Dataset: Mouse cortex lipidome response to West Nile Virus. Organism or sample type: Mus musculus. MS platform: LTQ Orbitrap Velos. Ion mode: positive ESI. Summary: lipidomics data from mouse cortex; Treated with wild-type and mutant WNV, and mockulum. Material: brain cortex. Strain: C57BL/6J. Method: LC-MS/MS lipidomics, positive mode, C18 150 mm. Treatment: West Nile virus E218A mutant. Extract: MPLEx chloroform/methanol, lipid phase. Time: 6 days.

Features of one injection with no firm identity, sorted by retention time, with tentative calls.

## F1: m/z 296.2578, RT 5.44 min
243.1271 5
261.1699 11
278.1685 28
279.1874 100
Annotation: Tentative composition C18H34NO2+. Much of the strong signal is not assigned to this ion.

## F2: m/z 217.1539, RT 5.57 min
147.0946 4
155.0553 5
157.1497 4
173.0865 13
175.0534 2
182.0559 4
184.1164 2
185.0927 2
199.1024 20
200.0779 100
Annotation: Tentative composition C10H21N2O3+. This scan alone may not settle the call. Much of the strong signal is not assigned to this ion.

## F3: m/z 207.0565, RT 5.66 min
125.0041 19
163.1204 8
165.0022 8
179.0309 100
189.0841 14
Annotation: Composition C12H12ClO+; not identified further. This scan alone may not settle the call. Much of the strong signal is not assigned to this ion.

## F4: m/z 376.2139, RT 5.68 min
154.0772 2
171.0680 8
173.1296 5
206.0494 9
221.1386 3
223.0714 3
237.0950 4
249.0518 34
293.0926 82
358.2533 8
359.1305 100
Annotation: Tentative composition C21H31ClN3O+. This scan alone may not settle the call. Much of the strong signal is not assigned to this ion.

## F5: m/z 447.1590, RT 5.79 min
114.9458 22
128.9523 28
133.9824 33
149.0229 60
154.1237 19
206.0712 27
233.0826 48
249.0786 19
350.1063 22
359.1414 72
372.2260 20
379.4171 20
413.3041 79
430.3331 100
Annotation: Tentative composition C24H29Cl2N2O2+. This ion alone may not settle the call.

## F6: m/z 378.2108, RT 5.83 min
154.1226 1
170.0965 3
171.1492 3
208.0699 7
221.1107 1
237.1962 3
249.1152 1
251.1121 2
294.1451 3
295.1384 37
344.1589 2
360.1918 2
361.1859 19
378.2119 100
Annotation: Mass differences fit NH3 to 361.1859. Low-mass fragments fit 171.1492 C9H19N2O+, 170.0965 C12H12N+. Ranked ion formulas (unconfirmed): C16H29N5NaO4+, score 0.10. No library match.

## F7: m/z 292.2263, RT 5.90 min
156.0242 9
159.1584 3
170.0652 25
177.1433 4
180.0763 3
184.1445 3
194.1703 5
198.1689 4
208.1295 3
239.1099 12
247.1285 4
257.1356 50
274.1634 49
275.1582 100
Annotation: Tentative composition C18H30NO2+. This scan alone may not settle the call. Much of the strong signal is not assigned to this ion.

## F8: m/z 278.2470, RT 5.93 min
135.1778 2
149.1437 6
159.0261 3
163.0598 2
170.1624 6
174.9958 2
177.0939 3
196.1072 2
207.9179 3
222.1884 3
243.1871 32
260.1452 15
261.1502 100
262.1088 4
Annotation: Composition C18H32NO+; not identified further. This scan alone may not settle the call. Much of the strong signal is not assigned to this ion.

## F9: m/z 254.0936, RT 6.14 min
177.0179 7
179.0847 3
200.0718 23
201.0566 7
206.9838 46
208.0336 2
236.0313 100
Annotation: Composition C13H17ClNO2+; not identified further. This scan alone may not settle the call. Much of the strong signal is not assigned to this ion.

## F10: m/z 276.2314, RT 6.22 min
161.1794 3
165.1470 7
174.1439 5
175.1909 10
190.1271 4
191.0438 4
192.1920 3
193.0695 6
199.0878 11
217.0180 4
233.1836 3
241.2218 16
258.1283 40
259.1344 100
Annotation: Composition C18H30NO+; not identified further. This scan alone may not settle the call. Much of the strong signal is not assigned to this ion.

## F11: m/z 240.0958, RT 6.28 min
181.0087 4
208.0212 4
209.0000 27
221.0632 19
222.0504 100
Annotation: Tentative composition C13H17ClNO+. What was isolated is the M+2 isotope of that ion.

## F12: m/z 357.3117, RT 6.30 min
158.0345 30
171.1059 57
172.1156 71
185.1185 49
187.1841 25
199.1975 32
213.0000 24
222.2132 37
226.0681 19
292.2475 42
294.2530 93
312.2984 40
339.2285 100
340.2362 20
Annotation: Tentative composition C20H41N2O3+. This scan alone may not settle the call. Much of the strong signal is not assigned to this ion.

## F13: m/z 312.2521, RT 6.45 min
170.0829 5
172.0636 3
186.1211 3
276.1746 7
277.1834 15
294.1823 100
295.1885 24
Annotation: Composition C18H34NO3+; not identified further. This scan alone may not settle the call. Much of the strong signal is not assigned to this ion.

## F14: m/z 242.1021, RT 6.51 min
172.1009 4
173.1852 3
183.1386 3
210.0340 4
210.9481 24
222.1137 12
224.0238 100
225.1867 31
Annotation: Tentative composition C11H16NO5+. This scan alone may not settle the call. Much of the strong signal is not assigned to this ion.

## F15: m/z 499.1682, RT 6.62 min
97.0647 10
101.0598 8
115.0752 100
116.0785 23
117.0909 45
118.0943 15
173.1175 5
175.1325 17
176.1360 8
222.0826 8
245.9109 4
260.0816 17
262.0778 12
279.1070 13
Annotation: Low-mass fragments fit 117.0909 C6H13O2+, 115.0752 C6H11O2+, 97.0647 C6H9O+. No formula scored well. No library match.
